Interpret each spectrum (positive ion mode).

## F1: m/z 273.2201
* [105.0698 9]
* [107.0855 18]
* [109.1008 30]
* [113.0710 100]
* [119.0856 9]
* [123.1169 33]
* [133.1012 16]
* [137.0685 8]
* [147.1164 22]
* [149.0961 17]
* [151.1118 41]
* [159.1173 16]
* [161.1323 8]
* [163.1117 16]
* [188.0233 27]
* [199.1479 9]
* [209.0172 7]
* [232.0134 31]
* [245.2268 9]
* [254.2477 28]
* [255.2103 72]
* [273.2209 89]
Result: Composition C19H29O+; not identified further. RT 5.9 min.
Peaks: 105.0698 = C8H9+ | 107.0855 = C8H11+ | 109.1008 = C8H13+ | 119.0856 = C9H11+ | 123.1169 = C9H15+ | 133.1012 = C10H13+ | 147.1164 = C11H15+ | 149.0961 = C10H13O+ | 151.1118 = C10H15O+ | 159.1173 = C12H15+ | 161.1323 = C12H17+ | 163.1117 = C11H15O+ | 199.1479 = C15H19+ (C4H10O lost) | 245.2268 = C18H29+ (CO lost) | 255.2103 = C19H27+ (H2O lost) | 273.2209 = C19H29O+ precursor

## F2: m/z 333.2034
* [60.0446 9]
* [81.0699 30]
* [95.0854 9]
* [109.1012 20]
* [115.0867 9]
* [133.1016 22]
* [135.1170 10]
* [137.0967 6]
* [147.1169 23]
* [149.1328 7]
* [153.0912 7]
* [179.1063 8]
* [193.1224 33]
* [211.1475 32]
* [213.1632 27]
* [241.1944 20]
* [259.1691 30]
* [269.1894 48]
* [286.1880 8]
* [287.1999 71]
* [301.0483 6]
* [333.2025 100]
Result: Neutral losses: CH2O2 to 287.1999, CH2O2 + H2O to 269.1894. Small ions: 153.0912 C9H13O2+, 149.1328 C11H17+, 147.1169 C11H15+, 135.1170 C10H15+, 133.1016 C10H13+, 115.0867 C5H11N2O+, 109.1012 C8H13+, 95.0854 C7H11+, 81.0699 C6H9+, 60.0446 C2H6NO+. RT 6.1 min.

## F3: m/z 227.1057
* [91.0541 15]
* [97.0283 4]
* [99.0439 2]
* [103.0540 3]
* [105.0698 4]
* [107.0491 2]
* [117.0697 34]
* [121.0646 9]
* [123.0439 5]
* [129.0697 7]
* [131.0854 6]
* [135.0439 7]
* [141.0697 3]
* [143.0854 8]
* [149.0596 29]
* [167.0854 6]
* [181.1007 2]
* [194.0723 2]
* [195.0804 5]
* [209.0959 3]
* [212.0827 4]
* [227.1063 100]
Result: Tentatively Pinosylvin methyl ether, COc1cc(O)cc(C=Cc2ccccc2)c1 (C15H14O2, [M+H]+). RT 6.2 min.
Peaks: 91.0541 = C7H7+ | 97.0283 = C5H5O2+ | 99.0439 = C5H7O2+ | 103.0540 = C8H7+ | 105.0698 = C8H9+ | 107.0491 = C7H7O+ | 117.0697 = C9H9+ | 121.0646 = C8H9O+ | 123.0439 = C7H7O2+ | 129.0697 = C10H9+ (C5H6O2 lost) | 131.0854 = C10H11+ (C5H4O2 lost) | 135.0439 = C8H7O2+ (C7H8 lost) | 141.0697 = C11H9+ (C4H6O2 lost) | 143.0854 = C11H11+ (C4H4O2 lost) | 149.0596 = C9H9O2+ (C6H6 lost) | 167.0854 = C13H11+ (C2H4O2 lost) | 181.1007 = C14H13+ (CH2O2 lost) | 195.0804 = C14H11O+ (CH4O lost) | 209.0959 = C15H13O+ (H2O lost) | 212.0827 = C14H12O2+• | 227.1063 = C15H15O2+ precursor
Candidates for C15H14O2 [M+H]+, with the chance of each: Pinosylvin methyl ether, COc1cc(O)cc(C=Cc2ccccc2)c1 0.51 | C=C1C(OC)=CC(=O)C1C=Cc1ccccc1 0.04 | 5-methoxy-2-[(E)-2-phenylethenyl]phenol, COc1ccc(C=Cc2ccccc2)c(O)c1 0.03 | other 0.42

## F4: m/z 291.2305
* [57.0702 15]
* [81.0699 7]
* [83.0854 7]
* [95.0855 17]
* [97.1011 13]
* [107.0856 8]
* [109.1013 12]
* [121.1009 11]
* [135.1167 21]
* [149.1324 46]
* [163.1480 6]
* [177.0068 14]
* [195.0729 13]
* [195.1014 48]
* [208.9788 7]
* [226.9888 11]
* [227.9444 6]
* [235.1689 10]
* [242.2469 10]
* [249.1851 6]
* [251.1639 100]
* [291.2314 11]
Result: Composition C19H31O2+; not identified further. Much of the strong signal is not assigned to this ion. RT 6.3 min.

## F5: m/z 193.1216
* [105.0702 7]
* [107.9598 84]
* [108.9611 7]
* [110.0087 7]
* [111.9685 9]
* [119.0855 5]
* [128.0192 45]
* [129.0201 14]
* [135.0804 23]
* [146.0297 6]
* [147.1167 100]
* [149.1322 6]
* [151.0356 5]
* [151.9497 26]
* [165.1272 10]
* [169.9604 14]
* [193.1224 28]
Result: Composition C12H17O2+; not identified further. Much of the strong signal is not assigned to this ion. RT 6.4 min.

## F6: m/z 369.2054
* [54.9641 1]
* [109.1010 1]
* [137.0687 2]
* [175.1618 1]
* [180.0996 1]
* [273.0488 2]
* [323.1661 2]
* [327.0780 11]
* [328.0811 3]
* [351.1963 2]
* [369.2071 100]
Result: Neutral losses: H2O to 351.1963. Small ions: 109.1010 C8H13+. RT 6.4 min.

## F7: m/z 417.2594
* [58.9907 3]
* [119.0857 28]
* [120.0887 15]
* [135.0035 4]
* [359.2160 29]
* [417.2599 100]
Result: Best ion formula, uncertain: C23H38NaO5+. Another ion of the same compound would help confirm this. RT 6.6 min.

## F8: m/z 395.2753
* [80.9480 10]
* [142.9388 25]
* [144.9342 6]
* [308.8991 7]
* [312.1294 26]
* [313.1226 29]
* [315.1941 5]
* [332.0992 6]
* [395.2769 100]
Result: Composition C21H40NaO5+; not identified further. Another ion of the same compound would help confirm this. RT 6.9 min.

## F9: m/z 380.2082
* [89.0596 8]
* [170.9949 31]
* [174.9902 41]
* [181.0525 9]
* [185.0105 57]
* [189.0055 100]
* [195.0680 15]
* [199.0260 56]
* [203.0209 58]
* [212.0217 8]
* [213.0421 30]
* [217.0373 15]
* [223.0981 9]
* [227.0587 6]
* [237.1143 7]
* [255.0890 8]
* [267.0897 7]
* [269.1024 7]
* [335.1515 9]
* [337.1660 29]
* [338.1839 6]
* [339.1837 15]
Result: Likely metal adduct ion. RT 7.7 min.

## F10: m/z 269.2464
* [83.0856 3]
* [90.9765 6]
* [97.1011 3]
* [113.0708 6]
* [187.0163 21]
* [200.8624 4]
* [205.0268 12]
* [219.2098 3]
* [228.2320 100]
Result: Best ion formula, uncertain: C17H33O2+. Much of the strong signal is not assigned to this ion. RT 8.1 min.

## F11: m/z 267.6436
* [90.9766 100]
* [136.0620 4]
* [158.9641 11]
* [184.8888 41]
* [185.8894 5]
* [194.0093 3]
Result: Likely inorganic or metal-containing ion. RT 8.3 min.

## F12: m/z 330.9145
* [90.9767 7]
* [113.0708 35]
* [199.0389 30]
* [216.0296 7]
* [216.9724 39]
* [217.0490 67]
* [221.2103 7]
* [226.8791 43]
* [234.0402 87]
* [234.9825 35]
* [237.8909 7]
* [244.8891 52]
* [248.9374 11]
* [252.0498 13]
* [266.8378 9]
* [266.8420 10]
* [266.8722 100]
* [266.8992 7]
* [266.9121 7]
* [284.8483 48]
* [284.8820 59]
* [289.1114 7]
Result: Likely inorganic or metal-containing ion. RT 12.2 min.

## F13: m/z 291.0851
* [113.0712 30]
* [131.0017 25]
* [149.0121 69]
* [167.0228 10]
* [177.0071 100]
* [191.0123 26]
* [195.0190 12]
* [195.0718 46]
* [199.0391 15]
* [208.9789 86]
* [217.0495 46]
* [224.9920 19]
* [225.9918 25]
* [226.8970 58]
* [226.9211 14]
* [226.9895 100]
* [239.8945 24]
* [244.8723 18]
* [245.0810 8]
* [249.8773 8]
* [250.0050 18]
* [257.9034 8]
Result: Small ions: 113.0712 C5H9N2O+. RT 12.2 min.

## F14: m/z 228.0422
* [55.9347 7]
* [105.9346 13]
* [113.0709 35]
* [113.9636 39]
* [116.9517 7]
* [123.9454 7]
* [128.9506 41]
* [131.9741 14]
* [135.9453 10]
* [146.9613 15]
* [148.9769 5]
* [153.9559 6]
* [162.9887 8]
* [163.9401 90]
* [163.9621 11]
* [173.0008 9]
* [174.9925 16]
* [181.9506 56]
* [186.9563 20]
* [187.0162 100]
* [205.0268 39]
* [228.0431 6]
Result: Likely inorganic or metal-containing ion. RT 12.8 min.

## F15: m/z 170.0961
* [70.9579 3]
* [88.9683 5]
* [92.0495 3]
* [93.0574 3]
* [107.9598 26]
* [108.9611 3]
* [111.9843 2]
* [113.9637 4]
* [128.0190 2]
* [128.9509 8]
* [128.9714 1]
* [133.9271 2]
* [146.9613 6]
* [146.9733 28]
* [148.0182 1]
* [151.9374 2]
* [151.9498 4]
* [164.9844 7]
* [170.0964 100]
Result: Likely inorganic or metal-containing ion. RT 15.0 min.

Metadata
Species: Nasua nasua
Acquired on: Q Exactive
Study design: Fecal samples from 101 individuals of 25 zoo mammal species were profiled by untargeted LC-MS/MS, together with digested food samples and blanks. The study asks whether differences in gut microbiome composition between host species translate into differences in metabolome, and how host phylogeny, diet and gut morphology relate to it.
Extract: 50% methanol
Method: LC-MS/MS, Q Exactive, DDA
Material: feces
Study: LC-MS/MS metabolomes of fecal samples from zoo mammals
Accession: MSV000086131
